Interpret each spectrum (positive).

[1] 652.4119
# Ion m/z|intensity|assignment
89.0588|4|C4H9O2+
95.0504|3|
121.0286|3|
133.0853|13|C6H13O3+
151.0386|9|C8H7O3+
159.0799|5|C11H11O+
177.1105|9|
180.1004|3|
181.0511|3|
182.0815|5|C9H12NO3+
197.0771|4|
209.0802|3|
233.0824|5|
241.0879|6|
255.1049|3|
265.0840|16|
266.0905|8|
267.1035|4|
283.0970|100|C17H15O4+
284.0983|15|
285.1034|5|
309.1120|47|C19H17O4+
310.1140|9|
325.1069|4|
327.1213|38|
328.1243|6|
329.1573|3|
341.1521|4|
Identity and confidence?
Tentatively HO-PEG14-OH, OCCOCCOCCOCCOCCOCCOCCOCCOCCOCCOCCOCCOCCOCCO (C28H58O15, [M+NH4]+). Retention time: 241 s.
Ranked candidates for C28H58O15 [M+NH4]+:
  HO-PEG14-OH, OCCOCCOCCOCCOCCOCCOCCOCCOCCOCCOCCOCCOCCOCCO 60%
  other 40%

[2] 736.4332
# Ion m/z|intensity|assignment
83.0490|5|C5H7O+
87.0448|12|C4H7O2+
89.0599|52|C4H9O2+
99.0439|15|C5H7O2+
111.0444|14|C6H7O2+
125.0601|9|C7H9O2+
131.0711|12|C6H11O3+
133.0857|100|C6H13O3+
134.0890|7|
137.0604|9|C8H9O2+
155.0699|23|C8H11O3+
173.0788|11|
175.0959|9|C8H15O4+
177.1118|40|C8H17O4+
197.0764|6|
199.0987|7|
217.1070|7|C10H17O5+
221.1403|6|
261.1321|9|
267.1207|5|
287.1489|10|C14H23O6+
305.1563|7|
329.1582|7|
349.1799|7|C23H25O3+
393.2110|5|
719.4117|39|
720.4133|15|
736.4315|23|C32H66NO17+ precursor
Best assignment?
Tentative composition C32H66NO17+. Retention time: 242 s.

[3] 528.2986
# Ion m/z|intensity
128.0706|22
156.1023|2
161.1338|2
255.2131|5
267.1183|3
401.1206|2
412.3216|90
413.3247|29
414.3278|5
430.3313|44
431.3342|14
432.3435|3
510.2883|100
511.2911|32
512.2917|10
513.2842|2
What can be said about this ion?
Ion C27H46NO7S+, likely [M+H]+ of C27H45NO7S; structure open. Retention time: 242 s.

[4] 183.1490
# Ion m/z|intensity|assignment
72.0813|100|C4H10N+
73.0850|7|
77.0398|5|
90.9005|5|
93.0734|5|
97.0273|5|
97.9695|10|
105.0684|9|
119.0838|5|
123.0802|51|
124.0852|15|
136.0753|13|
137.0952|7|
Identity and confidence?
Tentative composition C10H19N2O+. The call may need more than this one scan. Retention time: 243 s.

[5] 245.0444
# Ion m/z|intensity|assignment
103.0545|6|
115.0545|12|C9H7+
116.0608|3|
117.0693|12|
127.0549|7|C10H7+
128.0611|2|
131.0488|5|C9H7O+
144.0579|4|
145.0647|11|C10H9O+ (C3O4 lost)
155.0538|23|
156.0587|3|
171.0451|3|
173.0598|100|C11H9O2+ (C2O3 lost)
174.0639|7|
183.0440|9|C12H7O2+ (CH2O3 lost)
184.0513|14|C12H8O2+•
187.0402|2|
189.0548|2|
199.0392|8|C12H7O3+ (CH2O2 lost)
200.0476|15|C12H8O3+•
201.0538|23|C12H9O3+ (CO2 lost)
202.0579|3|
245.0438|15|C13H9O5+ precursor
What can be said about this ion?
Tentatively Urolithin C, O=c1oc2cc(O)ccc2c2cc(O)c(O)cc12 or a related isomer (C13H8O5, [M+H]+). Retention time: 248 s.
Ranked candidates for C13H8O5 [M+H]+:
  Urolithin C, O=c1oc2cc(O)ccc2c2cc(O)c(O)cc12 25%
  urolithin M7, O=c1oc2cc(O)ccc2c2c(O)cc(O)cc12 22%
  1,3,8-trihydroxybenzo[c]chromen-6-one, O=c1oc2cc(O)cc(O)c2c2ccc(O)cc12 14%
  other 39%

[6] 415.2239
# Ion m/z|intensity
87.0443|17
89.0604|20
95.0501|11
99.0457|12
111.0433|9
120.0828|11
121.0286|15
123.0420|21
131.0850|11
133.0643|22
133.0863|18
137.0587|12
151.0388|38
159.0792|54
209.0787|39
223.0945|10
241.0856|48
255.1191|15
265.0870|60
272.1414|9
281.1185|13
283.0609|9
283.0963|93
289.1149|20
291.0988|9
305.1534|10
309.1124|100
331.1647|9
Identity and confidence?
Low-mass fragments fit 151.0388 C8H7O3+, 133.0863 C6H13O3+, 87.0443 C4H7O2+. Retention time: 250 s.

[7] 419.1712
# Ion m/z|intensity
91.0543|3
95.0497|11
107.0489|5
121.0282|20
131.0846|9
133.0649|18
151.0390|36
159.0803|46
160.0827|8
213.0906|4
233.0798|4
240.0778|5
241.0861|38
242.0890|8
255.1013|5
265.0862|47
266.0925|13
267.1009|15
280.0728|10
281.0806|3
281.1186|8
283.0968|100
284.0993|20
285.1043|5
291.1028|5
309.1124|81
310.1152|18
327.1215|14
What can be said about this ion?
Tentative formulas, best first: C23H23N4O4+ 0.51. The first would be C23H22N4O4 as [M+H]+. Assuming C23H23N4O4+: fragment formulas: 309.1124 C19H17O4+, 291.1028 C19H15O3+, 283.0968 C17H15O4+, 280.0728 C15H10N3O3+, 265.0862 C17H13O3+, 255.1013 C16H15O3+, 241.0861 C15H13O3+, 240.0778 C13H10N3O2+, 213.0906 C14H13O2+, 159.0803 C11H11O+, 151.0390 C8H7O3+, 133.0649 C9H9O+, 121.0282 C7H5O2+, 107.0489 C7H7O+, 95.0497 C6H7O+. Retention time: 251 s.

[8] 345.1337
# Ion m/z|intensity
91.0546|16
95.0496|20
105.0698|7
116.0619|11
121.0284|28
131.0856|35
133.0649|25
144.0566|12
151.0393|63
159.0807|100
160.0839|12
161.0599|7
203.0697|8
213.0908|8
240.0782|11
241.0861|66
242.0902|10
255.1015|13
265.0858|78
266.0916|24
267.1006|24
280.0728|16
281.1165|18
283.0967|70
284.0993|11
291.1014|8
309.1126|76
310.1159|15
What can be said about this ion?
Probably not a sample metabolite as such: calcium adduct ion, CaC10H28N3O5Cl+. Retention time: 255 s.

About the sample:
Source given for the study: Homo sapiens
Instrument: maXis
Study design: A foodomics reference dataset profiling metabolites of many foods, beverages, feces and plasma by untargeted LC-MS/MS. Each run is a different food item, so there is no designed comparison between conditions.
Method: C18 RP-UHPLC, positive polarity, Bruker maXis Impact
Extract: ethanol
Title: CIAO C18-LC-MS/MS Positive Polarity
Tags: fecal, plasma, food
Accession: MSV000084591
